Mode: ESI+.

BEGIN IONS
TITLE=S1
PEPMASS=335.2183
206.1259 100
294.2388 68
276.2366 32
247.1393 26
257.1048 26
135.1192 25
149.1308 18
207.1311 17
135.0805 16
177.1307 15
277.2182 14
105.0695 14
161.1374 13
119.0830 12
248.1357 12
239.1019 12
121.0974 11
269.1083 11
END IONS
Ion formula probably C18H32NaO4+. A better scan would help confirm this. Some main peaks are unassigned, so the spectrum may be mixed. tR 6.1 min.

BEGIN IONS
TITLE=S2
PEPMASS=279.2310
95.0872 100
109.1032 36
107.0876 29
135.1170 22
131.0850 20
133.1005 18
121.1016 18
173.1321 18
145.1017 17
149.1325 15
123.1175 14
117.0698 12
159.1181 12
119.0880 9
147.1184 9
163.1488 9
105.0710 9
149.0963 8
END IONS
The ion is C18H31O2+. A better scan would help confirm this. Some main peaks are unassigned, so the spectrum may be mixed. tR 6.1 min.

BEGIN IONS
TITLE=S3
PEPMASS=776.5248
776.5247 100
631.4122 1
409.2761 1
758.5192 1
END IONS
Tentatively Hypocrin NPDG C, CCCCCCCC(=O)NC(C)(C)C(=O)NCC(=O)NC(CC(C)C)C(=O)NC(C)(C)C(=O)NCC(=O)NC(C(=O)NC(CO)CC(C)C)C(C)CC or a related isomer (C38H71N7O8, [M+Na]+). Likely class: Polypeptides. This ion alone may not settle the call. tR 6.1 min.
Peak formulas, by exact mass: 409.2761: C27H37O3+ | 758.5192: C38H69N7NaO7+ (H2O lost) | 776.5247: precursor

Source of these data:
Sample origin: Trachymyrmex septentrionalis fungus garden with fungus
Mass spectrometer: maXis
Method: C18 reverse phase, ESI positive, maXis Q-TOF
Extract: dichloromethane-methanol 2:1
Strain: JKS1884
Material: fungus garden
Project: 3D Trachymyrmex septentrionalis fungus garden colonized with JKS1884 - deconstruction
